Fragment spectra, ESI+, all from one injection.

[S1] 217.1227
strong (>30%): 217.1228 [C14H17O2+ (precursor)] 111.1170 161.0963 [C11H13O+ (C3H4O lost)] 157.0054
medium (5-30%): 95.0493 [C6H7O+] 189.0913 [C12H13O2+ (C2H4 lost)] 135.0806 [C9H11O+ (C5H6O lost)] 189.1276 [C13H17O+ (CO lost)] 107.0493 [C7H7O+] 147.0806 [C10H11O+ (C4H6O lost)]
ID: The ion is C14H17O2+. Retention time: 600 s.

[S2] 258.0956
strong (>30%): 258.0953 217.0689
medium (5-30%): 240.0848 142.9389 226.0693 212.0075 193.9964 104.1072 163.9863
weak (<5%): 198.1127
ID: Losses from the precursor: H2O to 240.0848, CH4O to 226.0693. Fragments with one fitting formula: 104.1072 C5H14NO+. Ranked ion formulas (unconfirmed): C9H17NNaO6+ (44% of fragment height); C15H16NOS+ (33% of fragment height). Retention time: 48 s.

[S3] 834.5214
strong (>30%): 109.0286 [C6H5O2+] 127.0391 [C6H7O3+]
medium (5-30%): 169.0496 [C8H9O4+] 81.0337 [C5H5O+] 211.2059 [C14H27O+] 97.0283 [C5H5O2+] 139.0392 [C7H7O3+]
weak (<5%): 95.0858 81.0702 527.3189
ID: Tentative composition C42H76NO15+. Retention time: 710 s.

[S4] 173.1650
strong (>30%): 130.1592 [C8H20N+ (HNCO lost)] 173.1645 [C9H21N2O+ (precursor)] 150.0143 122.0194
medium (5-30%): 117.1023 [C5H13N2O+ (C4H8 lost)] 156.1385 [C9H18NO+ (NH3 lost)] 132.0036 99.0034 100.0758 [C5H10NO+ (C4H11N lost)]
weak (<5%): 145.1014
ID: Tentatively 1,1-dibutylurea, CCCCN(CCCC)C(N)=O (C9H20N2O, [M+H]+). Class: Organic carbonic acids and derivatives. Retention time: 458 s.
Candidates for C9H20N2O [M+H]+, with the chance of each: 1,1-dibutylurea, CCCCN(CCCC)C(N)=O, p=0.52 | none of these, p=0.48

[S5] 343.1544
strong (>30%): 163.0756 [C10H11O2+] 105.0337 [C7H5O+]
medium (5-30%): 231.1384 [C15H19O2+] 95.0856 [C7H11+] 81.0701 [C6H9+]
weak (<5%): 109.1014 [C8H13+] 121.1012 [C9H13+] 293.2478 298.2742 95.0493
ID: Tentatively Di(propylene glycol) dibenzoate, CC(COCC(C)OC(=O)c1ccccc1)OC(=O)c1ccccc1 (C20H22O5, [M+H]+). Class: Benzene and substituted derivatives. Retention time: 643 s.
Candidates for C20H22O5 [M+H]+, with the chance of each: Di(propylene glycol) dibenzoate, CC(COCC(C)OC(=O)c1ccccc1)OC(=O)c1ccccc1, p=0.50 | 2-(2-benzoyloxypropoxy)propyl benzoate, CC(COC(=O)c1ccccc1)OCC(C)OC(=O)c1ccccc1, p=0.22 | 3-(3-benzoyloxypropoxy)propyl benzoate, O=C(OCCCOCCCOC(=O)c1ccccc1)c1ccccc1, p=0.12 | 2-(1-benzoyloxypropan-2-yloxy)propyl benzoate, CC(COC(=O)c1ccccc1)OC(C)COC(=O)c1ccccc1, p=0.06 | none of these, p=0.10

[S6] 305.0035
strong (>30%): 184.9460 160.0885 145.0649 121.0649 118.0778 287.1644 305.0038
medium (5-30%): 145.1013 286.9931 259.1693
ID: Losses from the precursor: H2O to 286.9931. Retention time: 466 s.

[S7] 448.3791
strong (>30%): 186.1491 [C10H20NO2+] 154.1228 [C9H16NO+]
medium (5-30%): 109.1014 [C8H13+] 95.0856 [C7H11+] 81.0702 [C6H9+] 225.0432
weak (<5%): 137.0962 [C9H13O+] 416.3524 [C27H46NO2+ (CH4O lost)] 119.0859 [C9H11+] 223.0645
ID: Tentative composition C28H50NO3+. Retention time: 691 s.

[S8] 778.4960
strong (>30%): 109.0285 [C6H5O2+] 127.0391 [C6H7O3+] 229.0712 [C10H13O6+] 355.0703 81.0336 [C5H5O+]
medium (5-30%): 225.2222 [C15H29O+] 91.0575 411.2753 [C23H39O6+] 109.1014 [C8H13+] 285.0094 [C7H9O12+]
ID: C39H72NO14+; most likely C39H68O14 as [M+NH4]+. No structure assigned. Retention time: 699 s.

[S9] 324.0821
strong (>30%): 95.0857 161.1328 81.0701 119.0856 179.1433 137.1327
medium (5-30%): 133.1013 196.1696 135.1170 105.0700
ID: Ranked ion formulas (unconfirmed): C16H19ClNO2S+ (88% of fragment height). The first would be C16H18ClNO2S as [M+H]+. If C16H19ClNO2S+: peaks explained: 161.1328 C12H17+, 137.1327 C10H17+, 135.1170 C10H15+, 133.1013 C10H13+, 119.0856 C9H11+, 105.0700 C8H9+, 95.0857 C7H11+, 81.0701 C6H9+. Retention time: 504 s.

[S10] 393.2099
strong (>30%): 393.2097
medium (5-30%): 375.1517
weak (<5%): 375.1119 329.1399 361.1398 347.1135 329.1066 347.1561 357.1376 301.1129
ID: The ion is C16H34NaO9+. Another ion of the same compound would help confirm this. Retention time: 233 s.

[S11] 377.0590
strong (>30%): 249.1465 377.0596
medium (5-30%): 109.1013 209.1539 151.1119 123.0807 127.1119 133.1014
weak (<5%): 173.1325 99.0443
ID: Fragments with one fitting formula: 151.1119 C10H15O+, 133.1014 C10H13+, 127.1119 C8H15O+, 123.0807 C8H11O+, 109.1013 C8H13+. Retention time: 555 s.

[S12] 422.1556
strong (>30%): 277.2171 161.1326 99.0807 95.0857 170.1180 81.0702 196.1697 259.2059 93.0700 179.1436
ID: Fragments with one fitting formula: 170.1180 C9H16NO2+, 161.1326 C12H17+, 99.0807 C6H11O+, 95.0857 C7H11+, 93.0700 C7H9+, 81.0702 C6H9+. Retention time: 560 s.

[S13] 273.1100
strong (>30%): 273.1105 [C14H18NaO4+ (precursor)]
medium (5-30%): 255.1377 227.1434 213.1267 157.1013 [C12H13+] 159.1170 [C12H15+] 199.1121 [C14H15O+ (H3NaO3 lost)] 107.0857 [C8H11+] 81.0702 [C6H9+] 255.1016
ID: C14H18NaO4+; most likely C14H18O4 as [M+Na]+. No structure assigned. Retention time: 509 s.

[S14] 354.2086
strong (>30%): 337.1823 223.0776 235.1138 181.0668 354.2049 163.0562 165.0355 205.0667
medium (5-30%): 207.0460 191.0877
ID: Losses from the precursor: NH3 to 337.1823. Retention time: 556 s.

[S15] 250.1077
strong (>30%): 250.1085 [C13H16NO4+ (precursor)] 232.0975 [C13H14NO3+ (H2O lost)] 232.1173
medium (5-30%): 204.1022 [C12H14NO2+ (CH2O2 lost)]
weak (<5%): 217.0934 100.0757 [C5H10NO+] 190.0860 [C11H12NO2+ (C2H4O2 lost)] 222.1122 [C12H16NO3+ (CO lost)] 206.1187 232.0608
ID: Tentative composition C13H16NO4+. Retention time: 192 s.

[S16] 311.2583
strong (>30%): 95.0856 [C7H11+] 121.1013 [C9H13+] 279.2320 [C18H31O2+ (CH4O lost)] 209.1177 135.1169 [C10H15+] 81.0701 [C6H9+] 109.1012 [C8H13+] 233.2267 [C17H29+ (C2H6O3 lost)] 107.0856 [C8H11+] 237.1123
ID: Probably FA 18:2;O methyl ester, C19H34O3, as [M+H]+. Retention time: 679 s.

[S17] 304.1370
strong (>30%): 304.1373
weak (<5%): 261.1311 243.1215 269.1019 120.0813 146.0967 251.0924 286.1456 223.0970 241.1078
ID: Tentative composition C11H23NNaO7+. Another ion of the same compound would help confirm this. Retention time: 181 s.

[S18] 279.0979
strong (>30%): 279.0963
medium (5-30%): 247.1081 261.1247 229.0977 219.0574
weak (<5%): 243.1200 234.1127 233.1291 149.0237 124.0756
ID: Probably not a sample metabolite as such: calcium adduct ion, CaC13H21NOS+. Retention time: 232 s.

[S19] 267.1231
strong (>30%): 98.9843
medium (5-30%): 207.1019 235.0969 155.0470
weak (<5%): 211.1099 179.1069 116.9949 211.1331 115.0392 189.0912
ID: Tentative composition C14H19O5+. This scan alone may not settle the call. Some main peaks are unassigned, so the spectrum may be mixed. Retention time: 631 s.

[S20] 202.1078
strong (>30%): 161.0026 102.0915 [C5H12NO+] 148.0187 154.0864 [C8H12NO2+ (CH4O2 lost)] 179.0124 202.1074 [C9H16NO4+ (precursor)] 133.0078 98.0602 [C5H8NO+]
medium (5-30%): 140.0708 [C7H10NO2+ (C2H6O2 lost)] 142.0864 [C7H12NO2+ (C2H4O2 lost)]
ID: Tentative composition C9H16NO4+. Retention time: 61 s.

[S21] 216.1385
strong (>30%): 216.1386 [C14H18NO+ (precursor)] 134.0602 [C8H8NO+ (C6H10 lost)] 142.9963 95.0492 [C6H7O+]
medium (5-30%): 160.0225
weak (<5%): 83.0857 [C6H11+] 163.1488 105.0449 142.0041 77.0388
ID: C14H18NO+; most likely C14H17NO as [M+H]+. No structure assigned. Retention time: 545 s.
Candidates for C14H17NO [M+H]+, with the chance of each: 2-cyclohexyl-3H-isoindol-1-one, O=C1c2ccccc2CN1C1CCCCC1, p=0.41 | none of these, p=0.59

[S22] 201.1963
strong (>30%): 130.1593 [C8H20N+ (C3H5NO lost)]
medium (5-30%): 201.1971 [C11H25N2O+ (precursor)] 156.1387 [C9H18NO+ (C2H7N lost)] 155.0707
weak (<5%): 81.0702 [C6H9+] 109.0650 99.0444 95.0857 183.0803 123.1169
ID: C11H25N2O+; most likely C11H24N2O as [M+H]+. No structure assigned. Retention time: 564 s.

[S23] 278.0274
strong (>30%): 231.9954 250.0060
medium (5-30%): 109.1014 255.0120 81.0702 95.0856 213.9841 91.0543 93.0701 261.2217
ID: Likely metal adduct ion. Retention time: 541 s.

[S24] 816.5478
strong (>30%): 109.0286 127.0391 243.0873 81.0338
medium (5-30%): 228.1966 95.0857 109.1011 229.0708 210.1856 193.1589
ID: Fragments with one fitting formula: 127.0391 C6H7O3+, 109.1011 C8H13+, 109.0286 C6H5O2+, 95.0857 C7H11+, 81.0338 C5H5O+. Retention time: 708 s.

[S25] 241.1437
strong (>30%): 181.1226 [C11H17O2+ (C2H4O2 lost)] 87.0807 [C5H11O+] 155.0705 [C8H11O3+ (C5H10O lost)]
medium (5-30%): 153.1276 [C10H17O+ (C3H4O3 lost)] 109.0650 [C7H9O+] 111.0806 [C7H11O+] 81.0702 [C6H9+] 223.1694 95.0857 [C7H11+] 135.1170 [C10H15+]
ID: Tentative composition C13H21O4+. Retention time: 588 s.
Candidates for C13H20O4 [M+H]+, with the chance of each: 3,3-dimethyl-1,5-dioxacyclotridec-9-ene-6,13-dione, CC1(C)COC(=O)CCC=CCCC(=O)OC1, p=0.10 | 5,5-dimethyl-3,7-dioxabicyclo[7.2.2]tridecane-2,8-dione, CC1(C)COC(=O)C2CCC(CC2)C(=O)OC1, p=0.04 | none of these, p=0.86

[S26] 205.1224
strong (>30%): 205.1225 [C13H17O2+ (precursor)] 149.0235 149.0598 [C9H9O2+ (C4H8 lost)]
medium (5-30%): 145.1014 [C11H13+ (C2H4O2 lost)] 159.1169 [C12H15+ (CH2O2 lost)] 163.1118 [C11H15O+ (C2H2O lost)] 85.0286 [C4H5O2+] 173.0965 [C12H13O+ (CH4O lost)] 187.1118 [C13H15O+ (H2O lost)] 119.0856 [C9H11+ (C4H6O2 lost)]
ID: The ion is C13H17O2+. Possibly formed in the source. Retention time: 510 s.

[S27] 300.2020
strong (>30%): 89.0599 [C4H9O2+] 133.0861 [C6H13O3+] 283.1754 [C12H27O7+ (NH3 lost)] 240.1599
medium (5-30%): 282.0986 177.1123 254.1017 236.0914 194.0815 282.1348
ID: Tentatively Hexaethylene glycol, OCCOCCOCCOCCOCCOCCO or a related isomer (C12H26O7, [M+NH4]+). Another ion of the same compound would help confirm this. Retention time: 195 s.

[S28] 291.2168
strong (>30%): 157.1225 [C9H17O2+] 245.1539 115.0756 [C6H11O2+] 273.1494 99.0806 [C6H11O+] 273.1854 185.1328 81.0701 [C6H9+] 227.1443 231.1383
ID: Tentative composition C15H31O5+. The call may need more than this one scan. Retention time: 472 s.
Candidates for C15H30O5 [M+H]+, with the chance of each: C=CCOCC(C)OCC(C)OCC(C)OCC(C)O, p=0.15 | 2-[2-[2-(2-prop-2-enoxypropoxy)propoxy]propoxy]propan-1-ol, C=CCOC(C)COC(C)COC(C)COC(C)CO, p=0.05 | none of these, p=0.80

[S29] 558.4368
strong (>30%): 355.2850 [C21H39O4+]
medium (5-30%): 81.0700 [C6H9+] 95.0855 [C7H11+] 109.1013 [C8H13+] 155.1435 [C10H19O+] 83.0860 [C6H11+] 299.2577 [C18H35O3+] 509.3831 [C30H53O6+ (CH7NO lost)] 97.1013 [C7H13+] 123.1168 [C9H15+]
ID: Tentative composition C31H60NO7+. Retention time: 711 s.

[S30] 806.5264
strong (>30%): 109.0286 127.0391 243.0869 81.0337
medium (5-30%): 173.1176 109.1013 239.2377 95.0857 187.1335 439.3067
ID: Fragments with one fitting formula: 173.1176 C9H17O3+, 127.0391 C6H7O3+, 109.1013 C8H13+, 109.0286 C6H5O2+, 95.0857 C7H11+, 81.0337 C5H5O+. Retention time: 720 s.

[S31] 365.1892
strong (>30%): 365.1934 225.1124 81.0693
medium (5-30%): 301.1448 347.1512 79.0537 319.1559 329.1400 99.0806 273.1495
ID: Probably not a sample metabolite as such: calcium adduct ion, CaC13H33N4O3S+. Retention time: 374 s.

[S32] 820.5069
strong (>30%): 109.0286 [C6H5O2+] 127.0392 [C6H7O3+] 169.0498 [C8H9O4+]
medium (5-30%): 81.0338 [C5H5O+] 97.0285 [C5H5O2+] 211.2057 [C14H27O+] 139.0394 [C7H7O3+]
weak (<5%): 95.0856 [C7H11+] 513.3051 183.0655
ID: Tentative composition C41H74NO15+. Another ion of the same compound would help confirm this. Retention time: 702 s.

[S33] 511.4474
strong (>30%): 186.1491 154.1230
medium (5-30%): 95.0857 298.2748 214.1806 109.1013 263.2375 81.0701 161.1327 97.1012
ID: Ranked ion formulas (unconfirmed): C30H59N2O4+ (93% of fragment height). The first would be C30H58N2O4 as [M+H]+. If C30H59N2O4+: peaks explained: 298.2748 C18H36NO2+, 263.2375 C18H31O+, 214.1806 C12H24NO2+, 186.1491 C10H20NO2+, 161.1327 C12H17+, 154.1230 C9H16NO+, 109.1013 C8H13+, 97.1012 C7H13+, 95.0857 C7H11+, 81.0701 C6H9+. Retention time: 694 s.

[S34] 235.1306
strong (>30%): 235.1313 [C12H20NaO3+ (precursor)]
medium (5-30%): 217.1590 113.0599 [C6H9O2+] 135.0807 [C9H11O+] 177.1278 [C12H17O+ (H3NaO2 lost)] 175.1484 159.1172 [C12H15+ (H5NaO3 lost)] 165.0914 [C10H13O2+ (C2H7NaO lost)] 189.1642 175.1119 [C12H15O+ (H5NaO2 lost)]
ID: C12H20NaO3+; most likely C12H20O3 as [M+Na]+. No structure assigned. Another ion of the same compound would help confirm this. Retention time: 559 s.

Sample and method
Source given for the study: environmental samples
Acquired on: Q Exactive
Study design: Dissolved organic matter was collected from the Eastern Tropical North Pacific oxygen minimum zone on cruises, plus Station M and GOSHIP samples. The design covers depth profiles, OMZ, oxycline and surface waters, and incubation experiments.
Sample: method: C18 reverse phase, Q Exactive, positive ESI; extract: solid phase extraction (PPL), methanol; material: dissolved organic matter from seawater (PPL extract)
Dataset: Lab ETNP 2017 and 2018
